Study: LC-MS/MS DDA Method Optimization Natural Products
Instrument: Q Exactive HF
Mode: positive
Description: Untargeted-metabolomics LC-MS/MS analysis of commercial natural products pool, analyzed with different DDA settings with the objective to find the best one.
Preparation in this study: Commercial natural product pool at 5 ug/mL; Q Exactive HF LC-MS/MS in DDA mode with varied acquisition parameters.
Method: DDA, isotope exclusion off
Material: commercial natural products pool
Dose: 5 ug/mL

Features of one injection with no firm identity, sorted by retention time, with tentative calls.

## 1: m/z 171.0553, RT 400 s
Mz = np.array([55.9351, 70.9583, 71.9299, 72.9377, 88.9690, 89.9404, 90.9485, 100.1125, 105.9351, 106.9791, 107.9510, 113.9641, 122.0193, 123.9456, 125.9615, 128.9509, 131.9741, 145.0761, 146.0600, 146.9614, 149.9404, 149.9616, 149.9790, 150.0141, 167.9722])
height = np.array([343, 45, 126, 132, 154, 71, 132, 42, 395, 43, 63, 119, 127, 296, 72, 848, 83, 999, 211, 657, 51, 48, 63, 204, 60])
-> Ion formula probably C10H7N2O+. May be an in-source fragment. Some main peaks are unassigned, so the spectrum may be mixed.

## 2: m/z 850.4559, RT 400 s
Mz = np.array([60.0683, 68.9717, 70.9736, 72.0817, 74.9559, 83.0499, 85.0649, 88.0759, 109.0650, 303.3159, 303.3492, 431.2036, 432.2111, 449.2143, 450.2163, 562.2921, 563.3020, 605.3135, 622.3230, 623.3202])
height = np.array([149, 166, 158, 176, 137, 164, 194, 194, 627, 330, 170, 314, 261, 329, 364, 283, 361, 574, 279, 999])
ion = ["", "", "NaO3+", "C4H10N+", "", "C5H7O+", "C5H9O+", "C4H10NO+", "C7H9O+", "", "", "C22H32NaO7+", "", "", "", "", "", "C27H50NaO13+", "C32H48NO11+", ""]
-> Ion formula C42H69NNaO15+; adduct and structure open. Class: Carboxylic acids and derivatives.

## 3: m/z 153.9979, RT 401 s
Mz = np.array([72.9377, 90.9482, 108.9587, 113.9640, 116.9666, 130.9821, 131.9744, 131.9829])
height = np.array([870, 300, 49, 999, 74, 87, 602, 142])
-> Reads as inorganic or metal-containing ion.

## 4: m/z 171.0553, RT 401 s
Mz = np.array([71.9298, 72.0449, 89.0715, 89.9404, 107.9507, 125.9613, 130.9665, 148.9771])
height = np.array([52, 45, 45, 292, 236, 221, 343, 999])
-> Ion formula probably C10H7N2O+. May be an in-source fragment. Some main peaks are unassigned, so the spectrum may be mixed.

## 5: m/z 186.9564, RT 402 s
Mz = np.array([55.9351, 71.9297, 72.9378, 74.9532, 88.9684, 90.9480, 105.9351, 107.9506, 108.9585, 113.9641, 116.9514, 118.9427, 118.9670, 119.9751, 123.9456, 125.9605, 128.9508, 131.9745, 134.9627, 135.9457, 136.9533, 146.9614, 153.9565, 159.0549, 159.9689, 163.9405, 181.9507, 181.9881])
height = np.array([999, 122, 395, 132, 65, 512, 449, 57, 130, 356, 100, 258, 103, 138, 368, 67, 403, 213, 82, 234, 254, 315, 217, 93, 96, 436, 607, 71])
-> Reads as inorganic or metal-containing ion.

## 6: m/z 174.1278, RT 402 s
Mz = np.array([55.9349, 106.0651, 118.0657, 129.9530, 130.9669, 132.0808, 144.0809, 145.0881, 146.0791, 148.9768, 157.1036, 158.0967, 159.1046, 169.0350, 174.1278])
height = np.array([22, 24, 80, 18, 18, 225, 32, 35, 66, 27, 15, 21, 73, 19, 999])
ion = ["", "C7H8N+", "C8H8N+", "", "", "C9H10N+", "C10H10N+", "C10H11N+•", "", "", "", "C11H12N+", "C11H13N+•", "", "precursor"]
-> Likely 2,2,4-Trimethyl-1,2-dihydroquinoline, CC1=CC(C)(C)Nc2ccccc21 (C12H15N, [M+H]+). Class: Quinolines and derivatives.
Ranked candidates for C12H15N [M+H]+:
  89% 2,2,4-Trimethyl-1,2-dihydroquinoline, CC1=CC(C)(C)Nc2ccccc21
  11% other

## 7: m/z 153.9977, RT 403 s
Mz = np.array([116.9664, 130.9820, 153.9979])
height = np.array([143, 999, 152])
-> Reads as inorganic or metal-containing ion.

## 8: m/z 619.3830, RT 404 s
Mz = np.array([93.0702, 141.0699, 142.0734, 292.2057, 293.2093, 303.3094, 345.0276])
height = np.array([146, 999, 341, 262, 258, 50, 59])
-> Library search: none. Formula: undetermined. Fragments with one fitting formula: 141.0699 C11H9+, 93.0702 C7H9+.

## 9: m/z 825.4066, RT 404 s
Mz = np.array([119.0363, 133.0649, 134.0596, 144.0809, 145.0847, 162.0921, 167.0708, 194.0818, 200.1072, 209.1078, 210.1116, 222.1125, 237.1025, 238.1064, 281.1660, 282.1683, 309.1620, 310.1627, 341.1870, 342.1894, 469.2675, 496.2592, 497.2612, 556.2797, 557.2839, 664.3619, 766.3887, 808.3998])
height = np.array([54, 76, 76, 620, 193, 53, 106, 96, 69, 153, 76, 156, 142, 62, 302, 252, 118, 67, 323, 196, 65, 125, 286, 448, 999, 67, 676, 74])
ion = ["", "C9H9O+", "C8H8NO+", "C10H10N+", "", "C10H12NO+", "C9H11O3+", "C10H12NO3+", "C13H14NO+", "C14H13N2+", "", "C12H16NO3+", "C15H13N2O+", "", "C18H21N2O+", "", "", "", "C20H25N2O3+", "", "", "C31H34N3O3+", "C23H37N4O8+", "C33H38N3O5+", "C25H41N4O10+", "", "", ""]
-> Ion C46H57N4O10+, likely [M+H]+ of C46H56N4O10; structure open.
Ranked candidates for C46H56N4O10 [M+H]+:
  10% CCC(=O)CC1CN(C=O)CCc2c([nH]c3ccccc23)C(C(=O)OC)(c2cc3c(cc2OC)N(C)C2C(O)(C(=O)OC)C(OC(C)=O)C4(CC)C=CCN5CCC32C54)C1
  3% Vincristine, CCC1(O)CC2CN(CCc3c([nH]c4ccccc34)C(C(=O)OC)(c3cc4c(cc3OC)N(C=O)C3C(O)(C(=O)OC)C(OC(C)=O)C5(CC)C=CCN6CCC43C65)C2)C1
  87% other

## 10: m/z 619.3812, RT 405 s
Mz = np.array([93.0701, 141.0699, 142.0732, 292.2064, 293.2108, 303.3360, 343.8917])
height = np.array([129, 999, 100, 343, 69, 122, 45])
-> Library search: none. Formula: undetermined. Fragments with one fitting formula: 141.0699 C11H9+, 93.0701 C7H9+.

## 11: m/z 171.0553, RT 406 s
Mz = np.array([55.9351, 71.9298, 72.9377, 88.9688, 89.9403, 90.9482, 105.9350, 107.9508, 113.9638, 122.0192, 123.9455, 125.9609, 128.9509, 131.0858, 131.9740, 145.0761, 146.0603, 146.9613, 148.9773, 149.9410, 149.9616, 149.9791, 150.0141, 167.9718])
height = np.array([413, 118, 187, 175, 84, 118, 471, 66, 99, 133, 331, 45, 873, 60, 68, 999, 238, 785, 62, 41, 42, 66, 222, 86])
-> Ion formula probably C10H7N2O+. May be an in-source fragment. Some main peaks are unassigned, so the spectrum may be mixed.

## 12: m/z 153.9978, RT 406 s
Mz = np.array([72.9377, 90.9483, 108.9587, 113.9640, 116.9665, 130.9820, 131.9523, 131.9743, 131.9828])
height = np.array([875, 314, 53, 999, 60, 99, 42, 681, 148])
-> Reads as inorganic or metal-containing ion.

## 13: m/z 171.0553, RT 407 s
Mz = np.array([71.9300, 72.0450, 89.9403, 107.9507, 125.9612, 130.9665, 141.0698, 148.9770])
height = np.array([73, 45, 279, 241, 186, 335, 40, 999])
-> Ion formula probably C10H7N2O+. May be an in-source fragment. Some main peaks are unassigned, so the spectrum may be mixed.

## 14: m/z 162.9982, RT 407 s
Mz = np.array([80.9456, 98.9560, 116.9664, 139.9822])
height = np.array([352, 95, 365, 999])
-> Reads as inorganic or metal-containing ion.

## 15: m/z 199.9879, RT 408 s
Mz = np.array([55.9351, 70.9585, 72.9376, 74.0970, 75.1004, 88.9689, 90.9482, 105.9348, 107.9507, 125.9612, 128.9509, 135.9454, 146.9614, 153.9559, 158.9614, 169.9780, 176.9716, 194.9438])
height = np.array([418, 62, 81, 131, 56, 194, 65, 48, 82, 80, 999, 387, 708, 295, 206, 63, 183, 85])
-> Reads as inorganic or metal-containing ion.
